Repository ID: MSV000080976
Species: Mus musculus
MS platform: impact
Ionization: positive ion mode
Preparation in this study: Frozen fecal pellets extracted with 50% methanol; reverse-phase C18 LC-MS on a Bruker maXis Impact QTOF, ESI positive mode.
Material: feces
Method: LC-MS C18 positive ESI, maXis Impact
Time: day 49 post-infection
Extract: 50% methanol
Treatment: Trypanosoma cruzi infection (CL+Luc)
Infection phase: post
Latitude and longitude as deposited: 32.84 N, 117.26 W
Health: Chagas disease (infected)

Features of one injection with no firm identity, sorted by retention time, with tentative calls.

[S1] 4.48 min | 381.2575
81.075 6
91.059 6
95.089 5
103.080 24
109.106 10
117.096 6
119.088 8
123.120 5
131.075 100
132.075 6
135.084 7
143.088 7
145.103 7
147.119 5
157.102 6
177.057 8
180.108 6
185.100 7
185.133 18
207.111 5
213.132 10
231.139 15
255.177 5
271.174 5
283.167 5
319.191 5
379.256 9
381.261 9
Low-mass fragments fit 157.102 C12H13+, 145.103 C11H13+.

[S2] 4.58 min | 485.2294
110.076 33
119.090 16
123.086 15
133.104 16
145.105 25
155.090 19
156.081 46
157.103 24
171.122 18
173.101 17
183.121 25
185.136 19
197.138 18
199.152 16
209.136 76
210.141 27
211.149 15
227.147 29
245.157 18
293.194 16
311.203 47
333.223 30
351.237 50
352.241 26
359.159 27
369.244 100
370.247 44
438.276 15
Tentative composition C24H38O8P+. Much of the strong signal is not assigned to this ion.

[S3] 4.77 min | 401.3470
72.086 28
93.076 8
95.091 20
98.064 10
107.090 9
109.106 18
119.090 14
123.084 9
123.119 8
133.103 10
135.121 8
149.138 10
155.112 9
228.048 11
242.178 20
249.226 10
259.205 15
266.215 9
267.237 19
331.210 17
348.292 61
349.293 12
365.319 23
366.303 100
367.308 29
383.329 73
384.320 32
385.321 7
Precursor loses NH3 to 384.320. Low-mass fragments fit 123.119 C9H15+.

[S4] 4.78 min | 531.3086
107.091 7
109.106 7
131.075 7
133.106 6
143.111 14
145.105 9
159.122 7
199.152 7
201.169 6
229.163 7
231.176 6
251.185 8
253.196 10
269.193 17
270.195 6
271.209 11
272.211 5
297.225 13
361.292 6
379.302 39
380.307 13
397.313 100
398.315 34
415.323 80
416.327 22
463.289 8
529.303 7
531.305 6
Tentative composition C27H48O8P+. This scan alone may not settle the call.

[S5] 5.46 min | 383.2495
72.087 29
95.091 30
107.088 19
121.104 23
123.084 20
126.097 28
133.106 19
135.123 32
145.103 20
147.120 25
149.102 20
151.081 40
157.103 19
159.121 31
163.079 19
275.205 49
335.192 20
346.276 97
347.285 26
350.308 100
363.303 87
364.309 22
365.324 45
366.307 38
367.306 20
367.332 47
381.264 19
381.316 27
Low-mass fragments fit 157.103 C12H13+, 145.103 C11H13+.

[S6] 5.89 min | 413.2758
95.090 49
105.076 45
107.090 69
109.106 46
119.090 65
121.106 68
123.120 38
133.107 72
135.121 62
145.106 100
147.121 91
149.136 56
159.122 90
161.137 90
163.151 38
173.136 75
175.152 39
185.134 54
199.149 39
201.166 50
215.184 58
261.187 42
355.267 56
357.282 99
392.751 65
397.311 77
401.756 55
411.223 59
Tentative formulas, best first: C23H41O4S+ 0.13.

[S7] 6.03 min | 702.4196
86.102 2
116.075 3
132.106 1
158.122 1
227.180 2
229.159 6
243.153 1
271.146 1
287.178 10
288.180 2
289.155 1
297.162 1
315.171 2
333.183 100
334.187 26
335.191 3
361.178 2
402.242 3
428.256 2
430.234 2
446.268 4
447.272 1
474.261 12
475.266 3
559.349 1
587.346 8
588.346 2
No confident match or formula.

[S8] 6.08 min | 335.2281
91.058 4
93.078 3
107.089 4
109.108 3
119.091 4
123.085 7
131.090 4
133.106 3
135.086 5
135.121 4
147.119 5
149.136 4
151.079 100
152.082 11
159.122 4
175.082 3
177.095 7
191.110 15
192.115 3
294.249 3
Tentative formulas, best first: C17H35O4S+ 0.09.

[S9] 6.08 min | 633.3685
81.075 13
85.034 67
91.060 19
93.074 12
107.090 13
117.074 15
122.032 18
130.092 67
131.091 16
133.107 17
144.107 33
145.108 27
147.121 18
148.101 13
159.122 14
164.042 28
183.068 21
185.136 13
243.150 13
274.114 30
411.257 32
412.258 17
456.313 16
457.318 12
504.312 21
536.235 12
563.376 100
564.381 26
Low-mass fragments fit 145.108 C5H13N4O+.

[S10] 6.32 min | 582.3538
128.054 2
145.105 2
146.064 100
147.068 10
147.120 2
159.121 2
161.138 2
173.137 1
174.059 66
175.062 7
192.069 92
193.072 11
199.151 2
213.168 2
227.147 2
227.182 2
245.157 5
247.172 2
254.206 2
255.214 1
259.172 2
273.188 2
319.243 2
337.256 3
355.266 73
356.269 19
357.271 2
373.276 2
Tentative composition C30H50N3O6S+. What was isolated is the M+2 isotope of that ion.

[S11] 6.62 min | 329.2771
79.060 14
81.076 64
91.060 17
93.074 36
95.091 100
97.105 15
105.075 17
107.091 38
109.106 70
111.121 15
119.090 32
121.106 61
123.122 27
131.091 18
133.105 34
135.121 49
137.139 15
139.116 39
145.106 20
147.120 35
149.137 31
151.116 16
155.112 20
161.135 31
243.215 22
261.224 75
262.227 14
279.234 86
Unknown.

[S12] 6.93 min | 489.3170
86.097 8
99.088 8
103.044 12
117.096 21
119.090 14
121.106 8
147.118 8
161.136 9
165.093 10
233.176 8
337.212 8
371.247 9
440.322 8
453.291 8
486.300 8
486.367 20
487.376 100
Low-mass fragments fit 147.118 C11H15+, 86.097 C5H12N+.

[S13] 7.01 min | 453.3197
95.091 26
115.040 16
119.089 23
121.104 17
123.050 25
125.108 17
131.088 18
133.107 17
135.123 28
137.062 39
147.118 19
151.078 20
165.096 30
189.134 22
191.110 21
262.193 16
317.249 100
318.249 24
Tentative composition C24H46NaO6+. This scan alone may not settle the call.

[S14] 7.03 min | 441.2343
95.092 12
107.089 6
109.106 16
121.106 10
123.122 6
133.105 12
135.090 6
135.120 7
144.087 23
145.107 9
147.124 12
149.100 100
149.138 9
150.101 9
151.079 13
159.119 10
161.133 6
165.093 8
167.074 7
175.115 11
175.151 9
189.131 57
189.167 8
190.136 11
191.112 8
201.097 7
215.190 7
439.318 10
Low-mass fragments fit 159.119 C12H15+, 147.124 C5H15N4O+.

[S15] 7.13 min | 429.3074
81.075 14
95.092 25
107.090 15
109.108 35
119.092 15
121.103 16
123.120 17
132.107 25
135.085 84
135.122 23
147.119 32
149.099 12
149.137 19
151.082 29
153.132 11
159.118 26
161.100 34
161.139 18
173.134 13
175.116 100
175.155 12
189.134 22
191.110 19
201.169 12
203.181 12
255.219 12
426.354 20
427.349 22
Low-mass fragments fit 173.134 C13H17+, 121.103 C9H13+.

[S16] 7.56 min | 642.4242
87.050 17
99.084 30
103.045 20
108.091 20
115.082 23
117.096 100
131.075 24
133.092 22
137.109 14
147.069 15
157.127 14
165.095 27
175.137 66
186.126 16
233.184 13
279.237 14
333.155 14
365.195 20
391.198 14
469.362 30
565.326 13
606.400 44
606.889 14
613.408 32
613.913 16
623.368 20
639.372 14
Precursor loses 2 H2O to 606.400. Low-mass fragments fit 137.109 C8H13N2+.

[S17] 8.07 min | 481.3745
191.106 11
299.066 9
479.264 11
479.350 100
Likely siloxane background ion. This scan alone may not settle the call.

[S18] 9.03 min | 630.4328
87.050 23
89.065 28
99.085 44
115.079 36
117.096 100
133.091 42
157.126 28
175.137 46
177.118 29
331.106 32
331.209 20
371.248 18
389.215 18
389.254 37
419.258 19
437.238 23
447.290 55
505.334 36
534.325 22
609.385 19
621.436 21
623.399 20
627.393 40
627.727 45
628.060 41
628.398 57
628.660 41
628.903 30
Likely siloxane background ion. This scan alone may not settle the call.

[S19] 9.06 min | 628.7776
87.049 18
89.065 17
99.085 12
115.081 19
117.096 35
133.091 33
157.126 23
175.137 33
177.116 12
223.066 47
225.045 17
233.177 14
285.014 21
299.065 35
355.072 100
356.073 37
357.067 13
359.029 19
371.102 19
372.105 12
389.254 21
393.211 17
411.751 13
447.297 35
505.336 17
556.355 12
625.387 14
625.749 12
Likely siloxane background ion.
